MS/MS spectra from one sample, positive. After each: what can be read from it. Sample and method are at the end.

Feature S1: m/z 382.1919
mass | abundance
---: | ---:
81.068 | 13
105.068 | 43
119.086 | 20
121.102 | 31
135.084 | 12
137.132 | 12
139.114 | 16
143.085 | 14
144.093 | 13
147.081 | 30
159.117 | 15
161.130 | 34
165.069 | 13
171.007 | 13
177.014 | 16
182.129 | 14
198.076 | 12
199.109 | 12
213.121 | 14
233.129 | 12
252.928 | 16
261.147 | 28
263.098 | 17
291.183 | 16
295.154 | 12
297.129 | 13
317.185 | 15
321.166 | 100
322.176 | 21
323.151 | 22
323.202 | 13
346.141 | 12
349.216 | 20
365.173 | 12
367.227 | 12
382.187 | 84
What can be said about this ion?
Tentative composition C22H25FN3O2+. This scan alone may not settle the call. Retention 278 s.

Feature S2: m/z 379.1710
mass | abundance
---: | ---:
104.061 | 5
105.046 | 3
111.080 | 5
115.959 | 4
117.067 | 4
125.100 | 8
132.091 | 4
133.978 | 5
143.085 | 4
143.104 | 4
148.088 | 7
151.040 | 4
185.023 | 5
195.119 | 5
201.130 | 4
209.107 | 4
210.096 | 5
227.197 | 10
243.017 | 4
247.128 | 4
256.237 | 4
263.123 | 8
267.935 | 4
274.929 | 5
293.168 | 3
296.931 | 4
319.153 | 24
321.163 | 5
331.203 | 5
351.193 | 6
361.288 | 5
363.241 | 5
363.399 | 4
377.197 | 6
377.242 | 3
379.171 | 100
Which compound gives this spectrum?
Tentative composition C18H28NaO7+. This scan alone may not settle the call. Retention 270 s.

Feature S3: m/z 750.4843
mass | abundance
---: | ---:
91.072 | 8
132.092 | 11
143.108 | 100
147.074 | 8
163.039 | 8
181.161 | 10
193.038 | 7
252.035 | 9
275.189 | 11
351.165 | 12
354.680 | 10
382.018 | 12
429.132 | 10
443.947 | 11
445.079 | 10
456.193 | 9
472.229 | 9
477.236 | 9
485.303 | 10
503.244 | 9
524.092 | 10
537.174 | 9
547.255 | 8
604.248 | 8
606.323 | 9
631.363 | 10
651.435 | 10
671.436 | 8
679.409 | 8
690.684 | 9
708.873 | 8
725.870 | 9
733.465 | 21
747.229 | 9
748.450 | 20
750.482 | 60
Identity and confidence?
Tentative composition C34H72NO16+. This scan alone may not settle the call. Retention 266 s.

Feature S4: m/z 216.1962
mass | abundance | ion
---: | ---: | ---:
87.045 | 4 | 
118.887 | 3 | 
122.893 | 3 | 
131.972 | 2 | 
157.105 | 3 | 
157.129 | 3 | 
158.092 | 2 | 
159.115 | 3 | 
172.065 | 2 | 
174.185 | 54 | C10H24NO+
176.184 | 3 | 
177.016 | 3 | 
189.174 | 7 | 
191.925 | 3 | 
212.869 | 4 | 
216.195 | 100 | C12H26NO2+ precursor
Annotation?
Likely formula C12H25NO2 ([M+H]+, ion C12H26NO2+). Class: Carboxylic acids and derivatives. This scan alone may not settle the call. Confidence 0.92. Retention 266 s.
Structure candidates for C12H25NO2 [M+H]+, most likely first: CCCCCCCCN(CCO)C(C)=O (in silico): 0.18; other: 0.82

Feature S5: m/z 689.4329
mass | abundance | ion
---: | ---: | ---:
89.069 | 5 | 
131.077 | 4 | 
133.084 | 29 | 
143.107 | 100 | C8H15O2+
153.070 | 5 | C12H9+
165.070 | 6 | C13H9+
179.004 | 5 | 
203.118 | 5 | 
207.110 | 5 | 
214.876 | 6 | 
221.141 | 15 | 
243.161 | 8 | 
264.904 | 4 | 
265.167 | 5 | 
273.034 | 5 | 
301.184 | 5 | 
319.204 | 6 | C23H27O+
327.185 | 5 | 
339.226 | 6 | 
345.103 | 6 | C11H21O12+
353.225 | 6 | C27H29+
363.228 | 7 | 
369.110 | 5 | 
393.970 | 5 | 
406.233 | 5 | 
497.143 | 5 | 
557.995 | 5 | 
583.992 | 7 | 
600.704 | 6 | 
613.270 | 6 | 
627.783 | 5 | 
630.413 | 5 | 
673.013 | 6 | 
687.087 | 9 | 
687.344 | 8 | 
689.432 | 7 | C32H65O15+ precursor
What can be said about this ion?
Tentative composition C32H65O15+. Another ion of the same compound would help confirm this. Confidence 0.76. Retention 264 s.

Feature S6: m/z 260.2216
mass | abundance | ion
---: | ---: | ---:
198.185 | 100 | C12H24NO+
199.187 | 11 | 
260.223 | 16 | C14H30NO3+ precursor
Annotation?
Likely formula C14H29NO3 ([M+H]+, ion C14H30NO3+). This scan alone may not settle the call. Confidence 0.77. Retention 271 s.
Structure candidates for C14H29NO3 [M+H]+, most likely first: N-[2-(2-hydroxyethoxy)ethyl]decanamide, CCCCCCCCCC(=O)NCCOCCO: 0.14; N-[2-(2-hydroxyethoxy)ethyl]-N-octylacetamide, CCCCCCCCN(CCOCCO)C(C)=O: 0.05; N-[3-(2-hydroxyethoxy)propyl]nonanamide, CCCCCCCCC(=O)NCCCOCCO: 0.04; other: 0.77

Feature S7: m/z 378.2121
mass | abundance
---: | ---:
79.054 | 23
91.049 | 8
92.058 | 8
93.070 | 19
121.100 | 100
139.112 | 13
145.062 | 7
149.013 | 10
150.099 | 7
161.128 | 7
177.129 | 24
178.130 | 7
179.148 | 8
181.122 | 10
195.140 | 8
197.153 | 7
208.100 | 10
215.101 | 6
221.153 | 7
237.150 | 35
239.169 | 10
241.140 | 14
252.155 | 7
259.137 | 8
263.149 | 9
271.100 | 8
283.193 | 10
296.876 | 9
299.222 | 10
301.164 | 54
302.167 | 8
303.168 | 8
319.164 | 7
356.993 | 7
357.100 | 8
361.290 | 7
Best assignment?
Tentative composition C17H32NO8+. Retention 275 s.

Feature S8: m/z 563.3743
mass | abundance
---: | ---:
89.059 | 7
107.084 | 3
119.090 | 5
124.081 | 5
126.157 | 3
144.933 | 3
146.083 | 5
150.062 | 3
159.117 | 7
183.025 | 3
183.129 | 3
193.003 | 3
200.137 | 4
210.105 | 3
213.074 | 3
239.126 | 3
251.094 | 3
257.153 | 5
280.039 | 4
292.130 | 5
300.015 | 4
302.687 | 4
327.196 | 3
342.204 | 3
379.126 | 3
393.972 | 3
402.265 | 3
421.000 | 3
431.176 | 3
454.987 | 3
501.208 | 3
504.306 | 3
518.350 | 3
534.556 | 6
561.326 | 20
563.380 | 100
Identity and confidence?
Mass differences fit CH3NO to 518.350. By mass alone: 159.117 C12H15+, 89.059 C4H9O2+. No confident formula. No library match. Retention 278 s.

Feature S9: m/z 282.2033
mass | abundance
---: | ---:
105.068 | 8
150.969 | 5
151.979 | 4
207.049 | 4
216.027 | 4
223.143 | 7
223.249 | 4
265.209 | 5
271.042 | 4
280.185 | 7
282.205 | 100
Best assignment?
Ion formula C14H29NNaO3+; adduct and structure open. Another ion of the same compound would help confirm this. Retention 271 s.

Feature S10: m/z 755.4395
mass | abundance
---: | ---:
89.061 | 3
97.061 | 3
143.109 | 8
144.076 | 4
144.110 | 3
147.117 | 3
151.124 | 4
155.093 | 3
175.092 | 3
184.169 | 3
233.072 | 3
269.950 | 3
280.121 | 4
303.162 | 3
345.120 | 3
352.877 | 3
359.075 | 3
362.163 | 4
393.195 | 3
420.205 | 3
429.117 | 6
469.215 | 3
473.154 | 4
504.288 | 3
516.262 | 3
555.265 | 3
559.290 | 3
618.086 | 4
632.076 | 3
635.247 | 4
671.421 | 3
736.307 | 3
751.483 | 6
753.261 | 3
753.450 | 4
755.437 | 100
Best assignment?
Tentative composition C34H68NaO16+. Another ion of the same compound would help confirm this. Retention 266 s.

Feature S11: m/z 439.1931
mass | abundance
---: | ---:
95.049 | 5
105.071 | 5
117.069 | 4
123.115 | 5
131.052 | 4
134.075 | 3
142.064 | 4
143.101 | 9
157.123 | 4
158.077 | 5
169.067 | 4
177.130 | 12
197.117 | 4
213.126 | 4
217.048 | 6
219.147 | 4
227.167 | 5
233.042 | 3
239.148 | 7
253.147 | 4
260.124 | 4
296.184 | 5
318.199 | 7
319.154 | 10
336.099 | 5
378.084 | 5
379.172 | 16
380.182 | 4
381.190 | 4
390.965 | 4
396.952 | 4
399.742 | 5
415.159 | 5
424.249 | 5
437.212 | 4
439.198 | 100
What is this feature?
Mass differences fit C2H4O2 to 379.172. By mass alone: 157.123 C9H17O2+. No confident formula. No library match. Retention 271 s.

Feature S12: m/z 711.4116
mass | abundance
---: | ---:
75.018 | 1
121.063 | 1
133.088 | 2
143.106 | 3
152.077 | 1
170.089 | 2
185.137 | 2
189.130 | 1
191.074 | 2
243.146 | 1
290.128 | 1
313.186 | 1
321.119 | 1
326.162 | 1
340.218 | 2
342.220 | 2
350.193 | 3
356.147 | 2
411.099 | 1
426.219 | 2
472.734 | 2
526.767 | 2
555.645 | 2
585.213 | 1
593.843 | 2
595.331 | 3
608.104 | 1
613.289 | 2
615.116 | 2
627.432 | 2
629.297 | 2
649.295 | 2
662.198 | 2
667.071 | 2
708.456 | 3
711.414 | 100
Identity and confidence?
Tentative composition C32H64NaO15+. Another ion of the same compound would help confirm this. Retention 263 s.

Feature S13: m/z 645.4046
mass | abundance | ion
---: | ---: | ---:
90.062 | 8 | 
105.039 | 5 | 
105.054 | 5 | C4H9O3+
110.069 | 4 | 
123.115 | 6 | 
131.088 | 5 | 
143.106 | 100 | C8H15O2+
144.110 | 20 | 
177.120 | 7 | 
187.134 | 12 | 
188.130 | 5 | 
213.120 | 4 | 
214.145 | 5 | 
238.133 | 7 | 
261.101 | 4 | 
275.189 | 6 | 
292.051 | 5 | 
297.004 | 6 | 
345.162 | 5 | 
386.214 | 4 | 
398.249 | 6 | 
411.166 | 5 | 
495.706 | 5 | 
563.345 | 4 | C28H51O11+
591.639 | 4 | 
609.416 | 8 | 
616.354 | 5 | 
642.420 | 5 | 
643.298 | 6 | 
What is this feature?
Tentative composition C30H61O14+. Confidence 0.60. Retention 263 s.
Structure candidates for C30H60O14 [M+H]+, most likely first: CCCCCC(=O)OCCOCCOCCOCCOCCOCCOCCOCCOCCOCCOCCOCCO: 0.15; other: 0.85

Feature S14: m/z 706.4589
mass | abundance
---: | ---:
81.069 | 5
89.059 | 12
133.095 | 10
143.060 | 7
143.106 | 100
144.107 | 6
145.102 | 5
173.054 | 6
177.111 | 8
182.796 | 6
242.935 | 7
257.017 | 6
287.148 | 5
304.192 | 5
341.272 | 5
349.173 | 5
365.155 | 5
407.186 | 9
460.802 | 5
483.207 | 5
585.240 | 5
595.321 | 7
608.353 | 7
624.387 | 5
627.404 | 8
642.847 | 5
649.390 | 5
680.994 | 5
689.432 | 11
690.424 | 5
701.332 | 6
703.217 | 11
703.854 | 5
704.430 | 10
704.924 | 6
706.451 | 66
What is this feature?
Mass differences fit NH3 to 689.432. By mass alone: 143.060 C9H7N2+, 89.059 C4H9O2+, 81.069 C6H9+. No confident formula. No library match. Retention 264 s.

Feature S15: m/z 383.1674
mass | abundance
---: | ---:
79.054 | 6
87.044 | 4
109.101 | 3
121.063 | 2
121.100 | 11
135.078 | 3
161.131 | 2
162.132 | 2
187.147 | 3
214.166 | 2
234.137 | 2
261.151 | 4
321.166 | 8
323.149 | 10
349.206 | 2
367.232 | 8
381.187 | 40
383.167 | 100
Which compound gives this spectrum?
Tentative composition C17H28NaO8+. Retention 275 s.

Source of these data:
Sample origin: Homo sapiens
Acquired on: maXis impact HD
Sample: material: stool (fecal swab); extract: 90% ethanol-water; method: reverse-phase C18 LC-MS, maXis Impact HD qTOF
Data set: American Gut Phase 1 - Metabolomics
